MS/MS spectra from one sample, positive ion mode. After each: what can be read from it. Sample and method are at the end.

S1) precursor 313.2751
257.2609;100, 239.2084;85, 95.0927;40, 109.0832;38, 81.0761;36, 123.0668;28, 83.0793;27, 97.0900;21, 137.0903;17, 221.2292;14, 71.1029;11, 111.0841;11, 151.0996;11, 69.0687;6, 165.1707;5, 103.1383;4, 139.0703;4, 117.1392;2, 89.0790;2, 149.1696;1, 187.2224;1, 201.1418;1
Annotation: Tentative composition C19H37O3+. This scan alone may not settle the call. Some main peaks are unassigned, so the spectrum may be mixed. Retention time: 1515 s.

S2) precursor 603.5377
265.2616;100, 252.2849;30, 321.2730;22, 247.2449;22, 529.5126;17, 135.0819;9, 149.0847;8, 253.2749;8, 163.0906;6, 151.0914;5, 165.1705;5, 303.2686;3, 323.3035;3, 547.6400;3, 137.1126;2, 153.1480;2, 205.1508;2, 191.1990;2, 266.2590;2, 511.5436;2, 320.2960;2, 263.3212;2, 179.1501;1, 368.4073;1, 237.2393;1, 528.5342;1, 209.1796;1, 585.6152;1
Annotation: Tentative composition C39H71O4+. Some main peaks are unassigned, so the spectrum may be mixed. Retention time: 1531 s.

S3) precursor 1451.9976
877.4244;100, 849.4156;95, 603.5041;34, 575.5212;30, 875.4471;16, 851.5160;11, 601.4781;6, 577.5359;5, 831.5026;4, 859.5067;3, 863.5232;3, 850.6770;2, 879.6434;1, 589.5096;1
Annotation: Tentative composition C79H146NaO17P2+. This scan alone may not settle the call. Some main peaks are unassigned, so the spectrum may be mixed. Retention time: 1539 s.

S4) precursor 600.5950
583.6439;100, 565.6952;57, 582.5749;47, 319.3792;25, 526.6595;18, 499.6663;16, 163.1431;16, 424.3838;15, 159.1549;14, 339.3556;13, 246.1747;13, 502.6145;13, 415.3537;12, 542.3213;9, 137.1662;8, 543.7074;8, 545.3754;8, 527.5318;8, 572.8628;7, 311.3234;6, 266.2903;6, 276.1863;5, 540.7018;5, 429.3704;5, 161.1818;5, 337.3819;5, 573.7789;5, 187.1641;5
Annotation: Tentative composition C37H78NO4+. Some main peaks are unassigned, so the spectrum may be mixed. Retention time: 1522 s.

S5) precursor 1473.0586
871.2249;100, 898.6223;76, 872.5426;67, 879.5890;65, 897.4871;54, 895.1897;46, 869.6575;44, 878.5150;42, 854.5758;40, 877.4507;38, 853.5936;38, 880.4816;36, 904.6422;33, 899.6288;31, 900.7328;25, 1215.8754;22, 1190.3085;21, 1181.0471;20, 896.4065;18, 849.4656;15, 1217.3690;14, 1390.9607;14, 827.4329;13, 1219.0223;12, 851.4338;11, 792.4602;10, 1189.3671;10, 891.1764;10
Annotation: Tentative composition C81H152NO17P2+. Some main peaks are unassigned, so the spectrum may be mixed. Retention time: 1535 s.

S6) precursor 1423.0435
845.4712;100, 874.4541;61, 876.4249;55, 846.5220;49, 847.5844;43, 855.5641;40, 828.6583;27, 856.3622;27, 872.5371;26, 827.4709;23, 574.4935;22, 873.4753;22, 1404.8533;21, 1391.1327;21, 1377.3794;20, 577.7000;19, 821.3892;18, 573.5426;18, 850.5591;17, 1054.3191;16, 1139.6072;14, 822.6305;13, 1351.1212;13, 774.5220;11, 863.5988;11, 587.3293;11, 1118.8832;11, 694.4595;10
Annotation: Tentative composition C77H150NO17P2+. Some main peaks are unassigned, so the spectrum may be mixed. Retention time: 1554 s.

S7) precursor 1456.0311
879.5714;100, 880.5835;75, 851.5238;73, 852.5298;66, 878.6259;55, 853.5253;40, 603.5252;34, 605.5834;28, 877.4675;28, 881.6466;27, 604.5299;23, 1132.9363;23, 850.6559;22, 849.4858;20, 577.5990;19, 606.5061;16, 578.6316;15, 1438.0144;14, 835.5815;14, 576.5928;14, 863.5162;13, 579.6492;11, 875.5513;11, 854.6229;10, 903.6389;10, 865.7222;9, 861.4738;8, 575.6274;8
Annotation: Tentative composition C81H149O17P2+. Another ion of the same compound would help confirm this. Some main peaks are unassigned, so the spectrum may be mixed. Retention time: 1538 s.

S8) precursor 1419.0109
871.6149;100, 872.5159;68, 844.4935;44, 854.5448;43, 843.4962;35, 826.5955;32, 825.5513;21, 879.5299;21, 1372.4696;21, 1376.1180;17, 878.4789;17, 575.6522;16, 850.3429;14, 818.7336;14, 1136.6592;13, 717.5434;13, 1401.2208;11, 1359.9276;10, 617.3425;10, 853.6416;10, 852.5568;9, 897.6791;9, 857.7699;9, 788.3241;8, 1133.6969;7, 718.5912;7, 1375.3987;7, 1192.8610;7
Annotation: Tentative composition C77H146NO17P2+. Some main peaks are unassigned, so the spectrum may be mixed. Retention time: 1523 s.

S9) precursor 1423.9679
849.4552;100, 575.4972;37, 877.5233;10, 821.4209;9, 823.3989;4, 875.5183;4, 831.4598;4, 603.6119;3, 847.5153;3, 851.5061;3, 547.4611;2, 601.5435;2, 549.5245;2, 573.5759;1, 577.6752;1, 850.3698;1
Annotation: Tentative composition C77H142NaO17P2+. This scan alone may not settle the call. Some main peaks are unassigned, so the spectrum may be mixed. Retention time: 1513 s.

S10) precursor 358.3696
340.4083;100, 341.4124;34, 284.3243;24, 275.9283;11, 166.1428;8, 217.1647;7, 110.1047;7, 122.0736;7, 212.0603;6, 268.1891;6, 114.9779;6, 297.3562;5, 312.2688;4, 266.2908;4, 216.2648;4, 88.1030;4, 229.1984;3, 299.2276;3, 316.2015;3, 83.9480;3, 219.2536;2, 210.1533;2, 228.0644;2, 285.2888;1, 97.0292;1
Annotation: Tentative composition C22H48NO2+. Retention time: 1521 s.

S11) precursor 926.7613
662.5632;100, 867.7391;55, 644.4811;48, 504.3369;44 = C30H49O4P+•, 674.6097;43 = C43H80NO4+, 866.5627;31, 400.3947;26 = C28H50N+, 581.6143;21, 908.7955;20, 673.7826;20, 690.6689;20, 908.0643;18, 522.3841;17 = C31H55O4P+•, 743.7456;16 = C47H100O3P+ (C7H5NO5 lost), 868.7496;16, 643.5775;15, 580.6402;14 = C39H82NO+, 399.2657;11, 768.3325;10, 645.1700;10, 844.5215;10, 865.6833;10, 579.5743;10 = C38H75O3+, 896.8373;9, 625.7040;8, 782.8221;7, 582.6741;7, 909.6033;7
Annotation: Tentatively the lipid PC 46:2 (C54H104NO8P, [M+H]+). Another ion of the same compound would help confirm this. Retention time: 1551 s.

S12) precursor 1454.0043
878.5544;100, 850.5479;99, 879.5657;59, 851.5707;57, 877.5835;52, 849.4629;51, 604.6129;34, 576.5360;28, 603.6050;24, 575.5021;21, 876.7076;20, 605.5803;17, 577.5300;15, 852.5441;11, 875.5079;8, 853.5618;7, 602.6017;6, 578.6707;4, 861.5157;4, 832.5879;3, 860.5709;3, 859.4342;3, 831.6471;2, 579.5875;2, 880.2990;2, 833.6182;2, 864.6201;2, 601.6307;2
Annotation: Tentative composition C79H146NaO17P2+. What was isolated is the M+2 isotope of that ion. Retention time: 1533 s.

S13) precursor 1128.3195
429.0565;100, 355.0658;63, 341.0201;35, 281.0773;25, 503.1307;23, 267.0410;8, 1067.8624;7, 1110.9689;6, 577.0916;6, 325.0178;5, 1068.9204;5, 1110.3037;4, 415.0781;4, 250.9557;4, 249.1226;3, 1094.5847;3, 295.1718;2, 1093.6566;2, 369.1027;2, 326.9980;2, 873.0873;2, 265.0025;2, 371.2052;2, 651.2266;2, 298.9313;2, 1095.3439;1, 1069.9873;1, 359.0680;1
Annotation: Likely siloxane background ion. This scan alone may not settle the call. Retention time: 1542 s.

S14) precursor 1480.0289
274.9705;100 = C3H10NaO9P2+, 603.5374;86, 265.2539;11 = C18H33O+, 256.9599;9 = C3H8NaO8P2+, 95.0859;7 = C7H11+, 877.4973;6, 176.9929;4 = C3H7NaO5P+, 613.2535;4, 121.1018;3, 109.1020;3, 135.1177;3, 247.2436;3, 595.2422;2, 151.1494;2, 123.1175;2, 97.1017;2, 575.5040;2, 149.1338;2, 111.1176;2, 195.0040;2, 312.1323;2, 1302.6411;1, 844.1339;1, 999.6336;1, 722.8001;1, 613.9239;1, 1430.7089;1, 125.0819;1
Annotation: Ion C81H150NaO17P2+, likely [M+Na]+ of C81H150O17P2; structure open. Class: Glycerophospholipids. Retention time: 1556 s.

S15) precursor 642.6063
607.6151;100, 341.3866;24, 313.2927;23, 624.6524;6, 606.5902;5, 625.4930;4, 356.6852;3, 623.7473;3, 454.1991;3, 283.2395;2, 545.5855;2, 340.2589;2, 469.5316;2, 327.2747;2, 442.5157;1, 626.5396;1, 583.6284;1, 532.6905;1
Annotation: Ion formula C39H80NO5+; adduct and structure open. This scan alone may not settle the call. Some main peaks are unassigned, so the spectrum may be mixed. Retention time: 1512 s.

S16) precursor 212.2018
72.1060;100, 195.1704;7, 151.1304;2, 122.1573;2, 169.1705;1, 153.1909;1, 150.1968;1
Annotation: Tentative composition C13H26NO+. Some main peaks are unassigned, so the spectrum may be mixed. Retention time: 1549 s.

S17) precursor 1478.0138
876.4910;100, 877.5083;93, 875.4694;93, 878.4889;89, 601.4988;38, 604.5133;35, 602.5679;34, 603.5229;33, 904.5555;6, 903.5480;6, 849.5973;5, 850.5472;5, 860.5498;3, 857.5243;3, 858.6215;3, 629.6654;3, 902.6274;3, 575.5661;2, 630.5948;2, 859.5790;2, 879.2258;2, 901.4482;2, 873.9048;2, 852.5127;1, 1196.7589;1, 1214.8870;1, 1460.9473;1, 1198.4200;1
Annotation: Tentative composition C81H148NaO17P2+. This scan alone may not settle the call. Some main peaks are unassigned, so the spectrum may be mixed. Retention time: 1537 s.

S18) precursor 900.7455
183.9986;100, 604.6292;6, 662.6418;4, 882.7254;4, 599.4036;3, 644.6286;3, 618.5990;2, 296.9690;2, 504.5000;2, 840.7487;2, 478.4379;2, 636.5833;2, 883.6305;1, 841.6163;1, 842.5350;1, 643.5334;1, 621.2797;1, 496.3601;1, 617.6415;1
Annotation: Tentative composition C52H103NO8P+. This scan alone may not settle the call. Retention time: 1552 s.

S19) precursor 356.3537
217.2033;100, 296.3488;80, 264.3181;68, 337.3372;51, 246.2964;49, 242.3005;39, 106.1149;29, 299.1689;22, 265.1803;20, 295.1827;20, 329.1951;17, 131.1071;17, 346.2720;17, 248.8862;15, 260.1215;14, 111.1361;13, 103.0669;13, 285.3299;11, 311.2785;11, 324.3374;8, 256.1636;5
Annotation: Ion formula C22H46NO2+; adduct and structure open. Retention time: 1553 s.

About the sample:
Organism or sample type: Homo sapiens
Mass spectrometer: LTQ Orbitrap Velos
Preparation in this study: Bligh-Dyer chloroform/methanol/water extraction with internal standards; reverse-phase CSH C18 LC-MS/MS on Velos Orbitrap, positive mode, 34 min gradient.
Sample metadata: strain: HEK293T; material: cells; time: 48 h; treatment: viral protein M plasmid
Project: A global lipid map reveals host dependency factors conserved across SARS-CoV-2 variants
